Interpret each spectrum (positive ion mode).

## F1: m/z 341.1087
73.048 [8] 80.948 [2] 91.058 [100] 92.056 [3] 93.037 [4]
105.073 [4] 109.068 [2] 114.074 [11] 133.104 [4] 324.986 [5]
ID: Candidate ion formulas, none certain: C15H22N2O3PS+ 0.13. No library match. Retention 11.1 min.

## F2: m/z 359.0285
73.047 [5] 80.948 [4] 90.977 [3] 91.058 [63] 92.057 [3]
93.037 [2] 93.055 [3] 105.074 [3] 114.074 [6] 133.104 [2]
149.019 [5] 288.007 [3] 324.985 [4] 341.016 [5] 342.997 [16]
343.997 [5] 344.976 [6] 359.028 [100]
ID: Candidate ion formulas, none certain: C14H16ClN2O3S2+ 0.08. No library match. Retention 11.1 min.

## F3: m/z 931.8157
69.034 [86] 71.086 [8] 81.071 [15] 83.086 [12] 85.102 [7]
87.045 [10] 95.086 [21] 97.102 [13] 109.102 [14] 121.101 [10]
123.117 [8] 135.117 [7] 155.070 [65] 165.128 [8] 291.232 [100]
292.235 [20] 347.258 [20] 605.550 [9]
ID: By mass alone: 135.117 C10H15+, 121.101 C9H13+, 109.102 C8H13+, 97.102 C7H13+, 95.086 C7H11+, 87.045 C4H7O2+, 85.102 C6H13+, 83.086 C6H11+, 81.071 C6H9+, 71.086 C5H11+, 69.034 C4H5O+. No confident formula. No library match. Retention 11.3 min.

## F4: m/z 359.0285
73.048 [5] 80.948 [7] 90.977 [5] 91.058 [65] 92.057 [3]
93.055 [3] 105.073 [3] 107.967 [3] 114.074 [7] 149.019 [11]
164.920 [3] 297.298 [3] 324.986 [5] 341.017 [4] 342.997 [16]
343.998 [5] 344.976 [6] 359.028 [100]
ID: Candidate ion formulas, none certain: C14H16ClN2O3S2+ 0.11. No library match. Retention 11.6 min.

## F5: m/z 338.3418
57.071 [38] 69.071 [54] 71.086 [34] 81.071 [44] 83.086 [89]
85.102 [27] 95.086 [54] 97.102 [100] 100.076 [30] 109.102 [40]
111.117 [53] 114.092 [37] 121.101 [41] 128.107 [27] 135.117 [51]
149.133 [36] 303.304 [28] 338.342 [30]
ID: Ion C22H44NO+, likely [M+H]+ of C22H43NO; structure open. Class: Fatty Acyls. Confidence 0.96. Retention 11.6 min.
Annotated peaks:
  57.071 = C4H9+
  69.071 = C5H9+
  71.086 = C5H11+
  81.071 = C6H9+
  83.086 = C6H11+
  85.102 = C6H13+
  95.086 = C7H11+
  97.102 = C7H13+
  100.076 = C5H10NO+
  109.102 = C8H13+
  111.117 = C8H15+
  114.092 = C6H12NO+
  121.101 = C9H13+
  128.107 = C7H14NO+
  135.117 = C10H15+
  149.133 = C11H17+ loss of C11H27NO
  303.304 = C22H39+ loss of H2O + NH3
  338.342 = C22H44NO+ precursor

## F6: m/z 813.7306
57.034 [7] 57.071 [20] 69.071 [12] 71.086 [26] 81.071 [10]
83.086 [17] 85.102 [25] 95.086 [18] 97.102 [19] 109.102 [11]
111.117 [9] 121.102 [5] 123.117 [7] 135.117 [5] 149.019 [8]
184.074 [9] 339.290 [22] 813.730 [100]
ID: By mass alone: 135.117 C10H15+, 121.102 C9H13+, 111.117 C8H15+, 109.102 C8H13+, 97.102 C7H13+, 95.086 C7H11+, 85.102 C6H13+, 83.086 C6H11+, 81.071 C6H9+, 71.086 C5H11+, 69.071 C5H9+, 57.071 C4H9+, 57.034 C3H5O+. No confident formula. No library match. Retention 11.8 min.

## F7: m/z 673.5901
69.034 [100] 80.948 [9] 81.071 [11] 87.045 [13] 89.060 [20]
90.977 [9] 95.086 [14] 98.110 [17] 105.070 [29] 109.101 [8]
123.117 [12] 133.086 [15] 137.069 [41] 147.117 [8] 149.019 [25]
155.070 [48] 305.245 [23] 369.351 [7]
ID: Tentatively the lipid CE 18:1 (C45H78O2, [M+Na]+). Another ion of the same compound would help confirm this. Confidence 0.67. Retention 11.9 min.
Annotated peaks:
  69.034 = C4H5O+
  81.071 = C6H9+
  87.045 = C4H7O2+
  95.086 = C7H11+
  105.070 = C8H9+
  109.101 = C8H13+
  147.117 = C11H15+
  305.245 = C18H34NaO2+

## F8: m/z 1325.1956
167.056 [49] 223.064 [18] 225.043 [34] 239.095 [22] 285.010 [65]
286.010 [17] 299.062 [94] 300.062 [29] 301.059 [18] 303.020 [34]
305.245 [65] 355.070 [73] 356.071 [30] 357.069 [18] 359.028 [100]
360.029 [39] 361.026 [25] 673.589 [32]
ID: Reads as siloxane background ion. Confidence 0.95. Retention 12.0 min.

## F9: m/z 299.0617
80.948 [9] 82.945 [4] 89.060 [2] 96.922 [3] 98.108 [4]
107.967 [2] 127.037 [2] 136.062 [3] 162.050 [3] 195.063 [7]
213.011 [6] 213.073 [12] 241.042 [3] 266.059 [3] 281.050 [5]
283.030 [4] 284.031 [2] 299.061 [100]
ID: By mass alone: 89.060 C4H9O2+. Commonly read as 89.060 (polyethylene glycol unit), though other structures fit. No confident formula. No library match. Retention 12.5 min.

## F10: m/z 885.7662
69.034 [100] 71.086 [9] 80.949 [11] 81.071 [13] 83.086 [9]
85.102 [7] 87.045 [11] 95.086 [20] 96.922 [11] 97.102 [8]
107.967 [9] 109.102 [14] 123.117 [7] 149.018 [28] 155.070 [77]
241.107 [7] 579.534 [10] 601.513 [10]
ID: By mass alone: 109.102 C8H13+, 97.102 C7H13+, 95.086 C7H11+, 87.045 C4H7O2+, 85.102 C6H13+, 83.086 C6H11+, 81.071 C6H9+, 71.086 C5H11+, 69.034 C4H5O+. No confident formula. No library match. Retention 12.7 min.

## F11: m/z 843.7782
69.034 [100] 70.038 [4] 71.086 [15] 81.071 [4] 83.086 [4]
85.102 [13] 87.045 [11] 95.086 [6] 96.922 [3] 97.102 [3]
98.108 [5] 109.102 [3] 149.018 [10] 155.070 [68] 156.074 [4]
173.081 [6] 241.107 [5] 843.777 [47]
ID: Tentative composition C53H104NaO5+. Retention 12.8 min.
Annotated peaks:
  69.034 = C4H5O+
  71.086 = C5H11+
  81.071 = C6H9+
  85.102 = C6H13+
  87.045 = C4H7O2+
  95.086 = C7H11+
  155.070 = C8H11O3+
  173.081 = C8H13O4+
  843.777 = C53H104NaO5+ precursor

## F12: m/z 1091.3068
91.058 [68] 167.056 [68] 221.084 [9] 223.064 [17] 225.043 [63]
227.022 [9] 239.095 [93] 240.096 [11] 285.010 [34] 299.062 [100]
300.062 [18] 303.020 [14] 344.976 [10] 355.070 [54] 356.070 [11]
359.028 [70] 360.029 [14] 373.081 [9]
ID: Reads as siloxane background ion. Confidence 0.95. Retention 13.4 min.

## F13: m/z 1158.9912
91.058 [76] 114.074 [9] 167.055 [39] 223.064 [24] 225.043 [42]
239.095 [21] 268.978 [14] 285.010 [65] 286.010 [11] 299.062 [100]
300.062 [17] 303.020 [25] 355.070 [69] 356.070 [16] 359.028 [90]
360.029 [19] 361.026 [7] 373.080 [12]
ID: Reads as siloxane background ion. Confidence 0.95. Retention 13.6 min.

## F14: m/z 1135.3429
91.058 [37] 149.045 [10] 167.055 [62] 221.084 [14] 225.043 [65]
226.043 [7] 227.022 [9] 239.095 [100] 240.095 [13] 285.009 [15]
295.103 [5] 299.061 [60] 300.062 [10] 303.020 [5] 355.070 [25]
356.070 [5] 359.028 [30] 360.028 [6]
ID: Reads as siloxane background ion. Confidence 0.95. Retention 13.8 min.

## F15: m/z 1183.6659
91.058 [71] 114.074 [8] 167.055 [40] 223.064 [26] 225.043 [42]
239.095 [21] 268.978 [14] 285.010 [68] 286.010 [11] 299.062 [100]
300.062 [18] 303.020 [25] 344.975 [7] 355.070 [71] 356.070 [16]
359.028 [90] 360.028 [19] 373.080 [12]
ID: Reads as siloxane background ion. Confidence 0.95. Retention 13.8 min.

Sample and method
Source: Mus musculus
Instrument: Q Exactive Plus
Study design: Neuro-2a cells were exposed to the neonicotinoids imidacloprid and acetamiprid at two doses, alongside untreated controls. Non-targeted lipidomics and metabolomics were used to assess changes in cellular profiles.
This injection: dose: 0; material: cells; strain: Neuro-2a; treatment: untreated control
Project: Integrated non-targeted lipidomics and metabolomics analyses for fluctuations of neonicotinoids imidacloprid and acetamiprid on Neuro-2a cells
Tags: imidacloprid, acetamiprid, Neuro-2a cells, lipidomics, metabolomics
